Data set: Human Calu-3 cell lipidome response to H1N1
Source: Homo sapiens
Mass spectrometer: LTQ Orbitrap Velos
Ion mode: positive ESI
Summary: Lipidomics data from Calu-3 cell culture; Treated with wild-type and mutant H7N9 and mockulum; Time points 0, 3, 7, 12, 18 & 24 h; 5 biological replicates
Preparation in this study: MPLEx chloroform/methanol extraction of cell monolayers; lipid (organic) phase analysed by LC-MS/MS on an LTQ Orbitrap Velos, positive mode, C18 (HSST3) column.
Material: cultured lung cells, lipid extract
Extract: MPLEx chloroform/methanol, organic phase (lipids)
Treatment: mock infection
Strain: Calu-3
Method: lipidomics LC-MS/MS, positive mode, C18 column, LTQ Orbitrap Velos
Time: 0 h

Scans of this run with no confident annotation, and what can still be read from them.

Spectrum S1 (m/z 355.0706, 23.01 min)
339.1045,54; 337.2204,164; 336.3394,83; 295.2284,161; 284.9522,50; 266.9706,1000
Likely siloxane background ion. This scan alone may not settle the call.

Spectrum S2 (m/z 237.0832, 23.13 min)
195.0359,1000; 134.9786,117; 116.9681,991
Probably not a sample metabolite as such: calcium adduct ion, CaC8H21O3S+.

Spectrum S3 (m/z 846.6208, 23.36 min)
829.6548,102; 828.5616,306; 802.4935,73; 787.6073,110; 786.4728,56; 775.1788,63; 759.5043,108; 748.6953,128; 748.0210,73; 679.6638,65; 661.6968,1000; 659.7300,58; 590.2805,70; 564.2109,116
Best ion formula, uncertain: C46H89NO10P+. This scan alone may not settle the call. Much of the strong signal is not assigned to this ion.

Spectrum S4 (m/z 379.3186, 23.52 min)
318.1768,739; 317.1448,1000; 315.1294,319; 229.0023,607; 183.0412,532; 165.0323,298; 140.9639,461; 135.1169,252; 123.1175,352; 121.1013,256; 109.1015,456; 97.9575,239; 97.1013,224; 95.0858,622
Fragments with one fitting formula: 135.1169 C10H15+, 123.1175 C9H15+, 121.1013 C9H13+, 109.1015 C8H13+, 97.1013 C7H13+, 95.0858 C7H11+. No formula scored well. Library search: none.

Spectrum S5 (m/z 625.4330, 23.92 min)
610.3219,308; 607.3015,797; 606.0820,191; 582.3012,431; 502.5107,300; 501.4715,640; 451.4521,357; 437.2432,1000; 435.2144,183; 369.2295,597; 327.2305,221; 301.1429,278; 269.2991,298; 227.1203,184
Best ion formula, uncertain: C34H62N2O6P+. This scan alone may not settle the call.

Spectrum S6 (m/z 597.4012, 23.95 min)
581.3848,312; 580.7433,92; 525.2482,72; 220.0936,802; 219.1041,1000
Likely Cn1c(=O)n(Cc2cc(C(C)(C)C)c(O)c(C(C)(C)C)c2)c(=O)n(Cc2cc(C(C)(C)C)c(O)c(C(C)(C)C)c2)c1=O (C34H49N3O5, [M+NH4]+). Class: Benzene and substituted derivatives. Another ion of the same compound would help confirm this.
Peak formulas, by exact mass: m/z 219.1041 C16H13N+•; m/z 220.0936 C7H14N3O5+; m/z 581.3848 C34H51N3O5+•

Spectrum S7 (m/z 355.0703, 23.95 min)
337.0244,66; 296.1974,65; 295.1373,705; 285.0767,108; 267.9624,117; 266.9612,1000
Likely siloxane background ion. This scan alone may not settle the call.

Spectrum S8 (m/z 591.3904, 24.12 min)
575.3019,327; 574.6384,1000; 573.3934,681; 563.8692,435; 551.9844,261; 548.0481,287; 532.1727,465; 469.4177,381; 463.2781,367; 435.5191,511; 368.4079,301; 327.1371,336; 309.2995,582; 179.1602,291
Best ion formula, uncertain: C34H55O8+.

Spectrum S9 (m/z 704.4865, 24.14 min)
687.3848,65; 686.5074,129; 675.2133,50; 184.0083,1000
Ranked ion formulas (unconfirmed): C37H71NO9P+ 0.23. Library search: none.

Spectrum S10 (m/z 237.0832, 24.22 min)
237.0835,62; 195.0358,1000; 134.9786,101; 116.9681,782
Probably not a sample metabolite as such: calcium adduct ion, CaC8H21O3S+.

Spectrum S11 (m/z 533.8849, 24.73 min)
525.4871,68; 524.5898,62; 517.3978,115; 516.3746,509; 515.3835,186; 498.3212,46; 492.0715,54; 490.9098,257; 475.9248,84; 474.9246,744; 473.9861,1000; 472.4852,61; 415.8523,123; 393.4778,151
Likely inorganic or metal-containing ion. This scan alone may not settle the call.

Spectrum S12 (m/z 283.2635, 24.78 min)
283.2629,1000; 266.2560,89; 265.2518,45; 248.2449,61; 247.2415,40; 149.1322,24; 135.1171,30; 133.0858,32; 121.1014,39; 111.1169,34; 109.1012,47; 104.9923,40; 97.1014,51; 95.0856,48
Ion C18H35O2+, likely [M+H]+ of C18H34O2; structure open.
Peak formulas, by exact mass: m/z 95.0856 C7H11+; m/z 97.1014 C7H13+; m/z 109.1012 C8H13+; m/z 111.1169 C8H15+; m/z 121.1014 C9H13+; m/z 135.1171 C10H15+; m/z 149.1322 C11H17+; m/z 247.2415 C18H31+ (loss of 2 H2O); m/z 265.2518 C18H33O+ (loss of H2O); m/z 283.2629 C18H35O2+ (precursor)

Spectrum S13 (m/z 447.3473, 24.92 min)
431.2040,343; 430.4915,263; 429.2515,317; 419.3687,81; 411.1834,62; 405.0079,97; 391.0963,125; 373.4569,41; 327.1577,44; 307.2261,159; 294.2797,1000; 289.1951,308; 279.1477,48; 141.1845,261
Best ion formula, uncertain: C28H47O4+. Much of the strong signal is not assigned to this ion.

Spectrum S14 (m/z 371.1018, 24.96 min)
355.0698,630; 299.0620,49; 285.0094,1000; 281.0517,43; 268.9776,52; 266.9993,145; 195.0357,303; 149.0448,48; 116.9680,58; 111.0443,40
Likely siloxane background ion.

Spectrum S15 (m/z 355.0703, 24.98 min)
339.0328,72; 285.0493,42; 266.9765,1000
Likely inorganic or metal-containing ion.

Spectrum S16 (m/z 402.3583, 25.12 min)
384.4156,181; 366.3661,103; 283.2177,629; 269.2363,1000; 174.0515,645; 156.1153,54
Best ion formula, uncertain: C23H48NO4+.

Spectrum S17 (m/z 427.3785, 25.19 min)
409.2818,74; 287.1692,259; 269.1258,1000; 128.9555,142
Composition C26H51O4+; not identified further. This scan alone may not settle the call. Much of the strong signal is not assigned to this ion.

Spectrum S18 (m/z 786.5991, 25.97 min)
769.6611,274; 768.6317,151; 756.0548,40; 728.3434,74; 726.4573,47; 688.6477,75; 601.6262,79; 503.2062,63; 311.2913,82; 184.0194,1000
Best ion formula, uncertain: C44H85NO8P+. This scan alone may not settle the call. Much of the strong signal is not assigned to this ion.

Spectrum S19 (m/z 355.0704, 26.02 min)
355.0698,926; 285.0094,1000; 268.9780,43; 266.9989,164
Likely siloxane background ion.

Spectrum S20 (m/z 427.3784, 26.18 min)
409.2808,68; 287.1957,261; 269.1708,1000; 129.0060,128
Composition C26H51O4+; not identified further. This scan alone may not settle the call. Much of the strong signal is not assigned to this ion.

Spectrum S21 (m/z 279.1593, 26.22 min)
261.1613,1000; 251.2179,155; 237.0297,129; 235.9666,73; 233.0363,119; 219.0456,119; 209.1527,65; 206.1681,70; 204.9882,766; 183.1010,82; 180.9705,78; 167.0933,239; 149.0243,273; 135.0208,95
Composition C16H23O4+; not identified further. This scan alone may not settle the call. Much of the strong signal is not assigned to this ion.

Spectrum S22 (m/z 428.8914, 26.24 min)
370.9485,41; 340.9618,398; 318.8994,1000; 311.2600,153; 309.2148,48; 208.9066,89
Composition C9H16Cl6O4P+; not identified further. This scan alone may not settle the call.

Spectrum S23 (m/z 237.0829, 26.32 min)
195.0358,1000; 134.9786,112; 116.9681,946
Probably not a sample metabolite as such: calcium adduct ion, CaC8H21O3S+.

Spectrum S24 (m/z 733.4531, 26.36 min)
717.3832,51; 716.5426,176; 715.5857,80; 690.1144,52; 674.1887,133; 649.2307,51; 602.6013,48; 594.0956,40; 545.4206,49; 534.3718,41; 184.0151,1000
Best ion formula, uncertain: C41H65O11+.
Peak formulas, by exact mass: m/z 545.4206 C34H57O5+
Candidates for C41H66O12 [M+H-H2O]+, with the chance of each: alpha-Hederin, CC1OC(OC2C(OC3CCC4(C)C(CCC5(C)C4CC=C4C6CC(C)(C)CCC6(C(=O)O)CCC45C)C3(C)CO)OCC(O)C2O)C(O)C(O)C1O, p=30%; none of these, p=70%

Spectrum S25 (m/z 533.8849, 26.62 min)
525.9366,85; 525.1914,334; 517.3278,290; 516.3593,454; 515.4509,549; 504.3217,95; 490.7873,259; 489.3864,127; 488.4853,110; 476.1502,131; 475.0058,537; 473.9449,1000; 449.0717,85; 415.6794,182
Likely inorganic or metal-containing ion. This scan alone may not settle the call.

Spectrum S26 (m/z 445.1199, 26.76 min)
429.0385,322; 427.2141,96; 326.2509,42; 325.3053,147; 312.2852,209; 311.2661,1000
Likely siloxane background ion. This scan alone may not settle the call.

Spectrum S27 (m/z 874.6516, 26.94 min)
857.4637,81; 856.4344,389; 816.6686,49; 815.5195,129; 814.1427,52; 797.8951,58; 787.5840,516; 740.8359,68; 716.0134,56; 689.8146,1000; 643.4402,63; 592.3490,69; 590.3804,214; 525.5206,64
Best ion formula, uncertain: C48H93NO10P+. This scan alone may not settle the call. Much of the strong signal is not assigned to this ion.

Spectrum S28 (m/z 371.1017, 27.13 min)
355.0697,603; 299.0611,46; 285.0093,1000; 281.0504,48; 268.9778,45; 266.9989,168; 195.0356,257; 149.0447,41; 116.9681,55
Likely siloxane background ion.

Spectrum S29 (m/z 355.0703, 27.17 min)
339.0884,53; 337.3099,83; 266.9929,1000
Likely siloxane background ion. This scan alone may not settle the call.
